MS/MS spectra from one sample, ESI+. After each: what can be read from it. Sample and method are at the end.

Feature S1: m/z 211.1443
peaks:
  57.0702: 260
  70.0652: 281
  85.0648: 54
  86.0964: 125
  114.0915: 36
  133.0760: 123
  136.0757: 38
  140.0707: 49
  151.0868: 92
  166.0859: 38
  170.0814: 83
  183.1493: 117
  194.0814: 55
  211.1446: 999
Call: Tentatively Cyclo(proline-leucine), CC(C)CC1NC(=O)C2CCCN2C1=O or a related isomer (C11H18N2O2, [M+H]+). Confidence 0.53. RT = 2.6 min.
Peak assignments: 57.0702 C4H9+ loss of C7H10N2O2; 70.0652 C4H8N+ loss of C7H11NO2; 85.0648 C5H9O+ loss of C6H10N2O; 86.0964 C5H12N+ loss of C6H7NO2; 114.0915 C6H12NO+ loss of C5H7NO; 133.0760 C8H9N2+ loss of C3H10O2; 136.0757 C8H10NO+ loss of C3H9NO; 140.0707 C7H10NO2+ loss of C4H9N; 151.0868 C8H11N2O+ loss of C3H8O; 166.0859 C9H12NO2+ loss of C2H7N; 183.1493 C10H19N2O+ loss of CO; 211.1446 C11H19N2O2+ (precursor)
Possible structures for C11H18N2O2 [M+H]+ (probability): Cyclo(proline-leucine), CC(C)CC1NC(=O)C2CCCN2C1=O, p=0.38; other, p=0.62

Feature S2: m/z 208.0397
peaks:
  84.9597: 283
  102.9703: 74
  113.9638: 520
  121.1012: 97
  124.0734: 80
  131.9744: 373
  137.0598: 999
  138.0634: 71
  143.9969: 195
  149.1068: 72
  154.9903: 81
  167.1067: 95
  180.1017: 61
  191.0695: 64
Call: Probably not a sample metabolite as such: calcium adduct ion, CaC7H10N3O2+. A better scan would help confirm this. Confidence 0.79. RT = 2.6 min

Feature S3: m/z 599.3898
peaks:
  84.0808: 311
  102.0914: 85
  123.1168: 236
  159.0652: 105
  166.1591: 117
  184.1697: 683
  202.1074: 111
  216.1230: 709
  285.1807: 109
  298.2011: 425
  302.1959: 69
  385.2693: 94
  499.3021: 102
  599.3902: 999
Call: Best ion formula, uncertain: C31H55N2O9+. Confidence 0.67. RT = 2.7 min.
Peak assignments: 84.0808 C5H10N+; 102.0914 C5H12NO+; 123.1168 C9H15+; 159.0652 C7H11O4+; 166.1591 C11H20N+; 184.1697 C11H22NO+; 202.1074 C9H16NO4+; 216.1230 C10H18NO4+; 285.1807 C14H25N2O4+; 298.2011 C16H28NO4+; 302.1959 C15H28NO5+; 385.2693 C20H37N2O5+; 499.3021 C25H43N2O8+ loss of C6H12O; 599.3902 C31H55N2O9+ (precursor)

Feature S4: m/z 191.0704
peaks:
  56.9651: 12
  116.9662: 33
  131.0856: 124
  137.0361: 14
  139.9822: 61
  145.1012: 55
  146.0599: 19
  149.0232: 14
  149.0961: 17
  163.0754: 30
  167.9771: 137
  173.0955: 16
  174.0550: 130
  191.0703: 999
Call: The ion is C11H11O3+. A better scan would help confirm this. RT = 2.7 min

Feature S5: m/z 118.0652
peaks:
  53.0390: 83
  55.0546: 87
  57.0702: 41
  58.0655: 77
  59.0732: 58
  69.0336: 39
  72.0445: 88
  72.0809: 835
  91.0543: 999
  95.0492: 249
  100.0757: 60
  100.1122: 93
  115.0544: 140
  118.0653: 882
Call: Best ion formula, uncertain: C8H8N+. RT = 2.7 min

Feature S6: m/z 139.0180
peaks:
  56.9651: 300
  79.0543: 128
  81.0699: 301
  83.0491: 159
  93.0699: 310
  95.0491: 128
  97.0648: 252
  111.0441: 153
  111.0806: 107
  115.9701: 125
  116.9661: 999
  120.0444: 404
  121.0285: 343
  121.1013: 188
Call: Formula: undetermined. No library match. RT = 2.8 min

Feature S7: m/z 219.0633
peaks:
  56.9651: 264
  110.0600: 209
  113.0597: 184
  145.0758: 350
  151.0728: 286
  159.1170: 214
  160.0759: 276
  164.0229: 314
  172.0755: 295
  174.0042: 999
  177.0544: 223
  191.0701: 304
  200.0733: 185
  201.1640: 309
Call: Best ion formula, uncertain: C10H12NaO4+. RT = 2.8 min

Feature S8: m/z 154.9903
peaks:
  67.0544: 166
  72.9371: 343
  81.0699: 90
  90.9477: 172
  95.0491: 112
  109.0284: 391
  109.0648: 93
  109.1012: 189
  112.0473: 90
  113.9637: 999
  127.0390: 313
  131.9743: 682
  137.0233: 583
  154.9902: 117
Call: Probably not a sample metabolite as such: iron adduct ion, FeC4H7N2O+. Confidence 0.93. RT = 2.9 min

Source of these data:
Organism or sample type: Alternaria
Mass spectrometer: Q Exactive
Preparation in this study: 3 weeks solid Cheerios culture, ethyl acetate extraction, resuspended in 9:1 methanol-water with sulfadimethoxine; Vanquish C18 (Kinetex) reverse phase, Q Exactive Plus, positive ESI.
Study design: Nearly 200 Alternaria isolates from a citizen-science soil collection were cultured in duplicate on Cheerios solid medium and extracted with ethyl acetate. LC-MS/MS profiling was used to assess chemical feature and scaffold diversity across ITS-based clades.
Material: fungal culture extract
Method: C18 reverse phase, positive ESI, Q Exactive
Time: 3 weeks
Extract: ethyl acetate
Project: Chemical and Genetic Fungal Diversity
